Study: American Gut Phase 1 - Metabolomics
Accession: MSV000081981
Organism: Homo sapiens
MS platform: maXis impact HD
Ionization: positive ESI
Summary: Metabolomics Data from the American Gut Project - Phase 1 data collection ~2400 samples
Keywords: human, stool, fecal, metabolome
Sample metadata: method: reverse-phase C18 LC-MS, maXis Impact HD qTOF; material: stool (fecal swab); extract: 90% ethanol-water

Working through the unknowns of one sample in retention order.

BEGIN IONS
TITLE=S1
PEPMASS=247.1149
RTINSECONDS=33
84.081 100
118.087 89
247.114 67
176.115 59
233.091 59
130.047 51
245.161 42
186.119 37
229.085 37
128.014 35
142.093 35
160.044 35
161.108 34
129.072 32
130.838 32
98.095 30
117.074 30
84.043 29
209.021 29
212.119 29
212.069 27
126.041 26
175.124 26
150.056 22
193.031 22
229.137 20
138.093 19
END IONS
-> Unknown.

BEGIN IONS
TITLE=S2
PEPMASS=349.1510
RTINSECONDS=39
349.150 100 C16H21N4O5+ precursor
331.141 82 C16H19N4O4+ (loss of H2O)
303.145 47 C15H19N4O3+ (loss of CH2O2)
259.153 25
182.092 22 C8H12N3O2+
121.074 15
153.062 15
147.057 13
192.114 11 C12H16O2+•
166.083 10 C4H12N3O4+
165.062 9
304.150 9
152.098 8
153.198 8
149.069 8
306.160 7
130.088 6
183.956 6
183.091 6 C12H11N2+
287.961 6
291.226 6
97.067 6
211.169 6
226.909 6
118.090 5
133.077 5 C8H9N2+
151.086 5
178.086 5 C10H12NO2+
END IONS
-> C16H21N4O5+; most likely C16H20N4O5 as [M+H]+. No structure assigned. Estimated probability 0.80.

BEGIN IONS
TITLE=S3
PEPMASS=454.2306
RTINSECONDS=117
213.122 100 C8H15N5O2+•
101.071 13 C4H9N2O+
116.070 7 C5H10NO2+
214.123 5 C14H16NO+
193.060 5 C9H9N2O3+
324.163 5
114.056 5
243.116 5
268.068 4 C9H10N5O5+
135.972 4
242.109 4
421.126 4
120.083 4
209.088 4
288.096 4
181.097 4
212.997 4
299.104 4
365.110 4
419.930 4
452.064 3
133.094 3
360.957 3
319.076 3
381.988 3
351.109 3
436.218 3
451.122 3
END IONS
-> Tentative composition C20H32N5O7+. This scan alone may not settle the call. Estimated probability 0.73.
Possible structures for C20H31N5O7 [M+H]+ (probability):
- CC(=O)NC(C)C(=O)NC(CCC(N)=O)C(=O)N1CCCC1C(=O)N1CCCC1C(=O)O (in silico) (12%)
- not listed (88%)

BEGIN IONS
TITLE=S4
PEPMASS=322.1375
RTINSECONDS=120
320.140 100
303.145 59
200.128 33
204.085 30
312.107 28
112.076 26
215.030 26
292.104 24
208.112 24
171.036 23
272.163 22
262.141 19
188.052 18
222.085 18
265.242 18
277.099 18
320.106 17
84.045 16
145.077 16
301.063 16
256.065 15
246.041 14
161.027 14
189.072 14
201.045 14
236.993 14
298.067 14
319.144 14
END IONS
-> Small ions: 145.077 C9H9N2+, 112.076 C6H10NO+, 84.045 C4H6NO+.

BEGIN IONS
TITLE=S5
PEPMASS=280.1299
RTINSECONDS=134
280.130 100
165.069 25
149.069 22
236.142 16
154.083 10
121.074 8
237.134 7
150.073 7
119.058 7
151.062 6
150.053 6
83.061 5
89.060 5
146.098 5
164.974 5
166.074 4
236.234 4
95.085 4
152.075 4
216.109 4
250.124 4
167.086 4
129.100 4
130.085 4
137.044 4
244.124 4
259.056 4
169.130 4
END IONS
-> Composition C13H18N3O4+; not identified further. This scan alone may not settle the call.

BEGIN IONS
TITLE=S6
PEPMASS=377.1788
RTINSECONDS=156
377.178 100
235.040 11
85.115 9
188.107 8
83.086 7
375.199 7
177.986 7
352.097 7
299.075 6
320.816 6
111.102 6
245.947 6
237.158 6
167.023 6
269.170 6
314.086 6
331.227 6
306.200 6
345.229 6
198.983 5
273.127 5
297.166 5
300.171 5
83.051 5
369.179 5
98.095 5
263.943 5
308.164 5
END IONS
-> Tentative composition C15H30NaO9+. Another ion of the same compound would help confirm this.

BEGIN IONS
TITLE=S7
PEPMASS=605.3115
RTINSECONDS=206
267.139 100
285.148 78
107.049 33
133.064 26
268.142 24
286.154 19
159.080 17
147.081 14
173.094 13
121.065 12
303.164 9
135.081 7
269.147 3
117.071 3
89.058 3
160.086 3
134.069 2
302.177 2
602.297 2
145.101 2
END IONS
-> Small ions: 135.081 C9H11O+, 121.065 C8H9O+, 107.049 C7H7O+.

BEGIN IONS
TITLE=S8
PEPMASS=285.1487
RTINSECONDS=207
107.049 100 C7H7O+
133.065 80 C9H9O+
267.136 64
159.080 43 C11H11O+
147.081 28 C10H11O+
121.064 27
108.051 16
144.057 15 C10H8O+•
173.098 15
135.079 14
268.139 13
160.087 11
145.065 11 C10H9O+
134.066 9
119.086 6 C9H11+
105.043 5
130.076 4
161.092 4
190.084 4
132.057 3
225.096 3
160.065 3
169.108 3
238.068 3
265.144 3
269.144 3
148.081 3
109.052 3
END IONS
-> Tentative composition C18H21O3+. Another ion of the same compound would help confirm this. Estimated probability 0.87.

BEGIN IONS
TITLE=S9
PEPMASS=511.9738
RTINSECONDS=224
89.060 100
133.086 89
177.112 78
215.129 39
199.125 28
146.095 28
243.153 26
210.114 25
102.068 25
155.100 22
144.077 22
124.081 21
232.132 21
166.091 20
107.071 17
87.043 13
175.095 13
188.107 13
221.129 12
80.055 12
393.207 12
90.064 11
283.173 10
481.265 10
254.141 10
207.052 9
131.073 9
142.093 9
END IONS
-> Small ions: 144.077 C5H10N3O2+, 133.086 C6H13O3+, 89.060 C4H9O2+.

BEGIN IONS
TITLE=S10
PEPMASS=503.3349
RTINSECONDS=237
503.334 100 C28H48NaO6+ precursor
89.061 18
87.044 17 C4H7O2+
133.086 14
102.067 14
124.081 11
177.109 11
146.100 8
501.274 7
265.142 6 C13H22NaO4+
155.100 6
119.086 5 C9H11+
221.138 5
133.063 5 C7H10NaO+
481.259 5
201.163 5
145.103 5
485.329 5
121.101 4 C9H13+
203.144 4 C14H19O+
345.142 4
247.142 4
229.153 4
483.320 4
501.321 4
131.070 4 C6H11O3+
142.087 4
301.178 3 C17H26NaO3+
END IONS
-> Tentative composition C28H48NaO6+. Estimated probability 0.70.

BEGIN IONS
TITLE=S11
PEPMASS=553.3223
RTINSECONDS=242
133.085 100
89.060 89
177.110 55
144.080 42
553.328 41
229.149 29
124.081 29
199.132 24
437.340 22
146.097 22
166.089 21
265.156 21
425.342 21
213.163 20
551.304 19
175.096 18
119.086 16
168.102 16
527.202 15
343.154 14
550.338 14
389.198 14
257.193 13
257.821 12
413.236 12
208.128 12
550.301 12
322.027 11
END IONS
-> Small ions: 146.097 C10H12N+, 89.060 C4H9O2+.

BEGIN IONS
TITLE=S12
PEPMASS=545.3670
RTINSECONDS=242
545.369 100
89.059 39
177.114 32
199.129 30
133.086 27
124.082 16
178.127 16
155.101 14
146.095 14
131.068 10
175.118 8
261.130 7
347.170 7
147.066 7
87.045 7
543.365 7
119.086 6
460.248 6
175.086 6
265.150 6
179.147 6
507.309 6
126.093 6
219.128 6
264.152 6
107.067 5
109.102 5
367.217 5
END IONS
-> Small ions: 147.066 C6H11O4+, 133.086 C6H13O3+.

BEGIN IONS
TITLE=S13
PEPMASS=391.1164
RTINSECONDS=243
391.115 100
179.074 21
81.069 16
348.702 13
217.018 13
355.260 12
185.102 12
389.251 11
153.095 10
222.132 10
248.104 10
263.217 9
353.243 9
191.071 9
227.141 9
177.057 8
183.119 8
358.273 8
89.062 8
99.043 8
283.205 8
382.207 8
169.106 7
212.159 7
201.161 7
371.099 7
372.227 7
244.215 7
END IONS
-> Composition C21H20NaO6+; not identified further. Another ion of the same compound would help confirm this.

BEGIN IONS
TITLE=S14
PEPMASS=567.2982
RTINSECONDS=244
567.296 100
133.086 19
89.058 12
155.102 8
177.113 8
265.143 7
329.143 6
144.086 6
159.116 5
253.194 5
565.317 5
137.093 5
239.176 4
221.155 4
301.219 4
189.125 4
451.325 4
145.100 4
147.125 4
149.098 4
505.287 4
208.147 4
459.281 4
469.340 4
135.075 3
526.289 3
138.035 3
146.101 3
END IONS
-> Tentative composition C28H48NaO8S+. This scan alone may not settle the call.

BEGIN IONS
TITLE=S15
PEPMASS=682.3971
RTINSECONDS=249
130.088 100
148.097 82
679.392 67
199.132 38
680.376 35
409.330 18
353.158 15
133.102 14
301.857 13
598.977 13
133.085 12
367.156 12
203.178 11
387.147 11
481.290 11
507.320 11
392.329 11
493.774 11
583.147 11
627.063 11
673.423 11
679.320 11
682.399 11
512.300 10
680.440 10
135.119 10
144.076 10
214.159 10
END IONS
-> Tentative composition C30H61NNaO14+. Another ion of the same compound would help confirm this.

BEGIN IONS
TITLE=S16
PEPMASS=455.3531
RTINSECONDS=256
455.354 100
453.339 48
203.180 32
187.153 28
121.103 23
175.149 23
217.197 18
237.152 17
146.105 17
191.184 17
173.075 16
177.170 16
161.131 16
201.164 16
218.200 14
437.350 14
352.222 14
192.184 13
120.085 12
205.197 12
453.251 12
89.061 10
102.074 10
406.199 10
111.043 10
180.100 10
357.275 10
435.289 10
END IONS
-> Composition C30H47O3+; not identified further.

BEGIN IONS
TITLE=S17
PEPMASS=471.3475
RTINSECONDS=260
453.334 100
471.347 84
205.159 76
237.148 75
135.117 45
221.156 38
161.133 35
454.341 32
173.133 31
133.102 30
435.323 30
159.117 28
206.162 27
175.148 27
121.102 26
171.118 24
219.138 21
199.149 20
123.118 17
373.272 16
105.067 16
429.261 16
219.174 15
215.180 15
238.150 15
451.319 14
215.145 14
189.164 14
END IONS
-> Composition C30H47O4+; not identified further.

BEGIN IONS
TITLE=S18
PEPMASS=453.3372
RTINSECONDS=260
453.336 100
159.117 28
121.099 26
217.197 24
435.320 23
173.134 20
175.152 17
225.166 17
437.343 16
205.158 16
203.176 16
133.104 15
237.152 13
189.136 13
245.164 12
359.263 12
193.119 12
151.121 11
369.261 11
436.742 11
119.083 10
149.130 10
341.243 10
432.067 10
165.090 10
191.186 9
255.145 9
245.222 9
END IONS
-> Composition C30H45O3+; not identified further.

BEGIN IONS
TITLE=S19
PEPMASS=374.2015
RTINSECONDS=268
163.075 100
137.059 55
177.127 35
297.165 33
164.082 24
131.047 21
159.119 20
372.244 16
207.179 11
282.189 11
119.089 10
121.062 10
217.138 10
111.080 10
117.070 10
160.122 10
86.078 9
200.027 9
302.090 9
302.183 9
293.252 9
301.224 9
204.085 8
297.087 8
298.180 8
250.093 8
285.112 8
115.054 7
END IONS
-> Small ions: 117.070 C9H9+, 115.054 C9H7+.
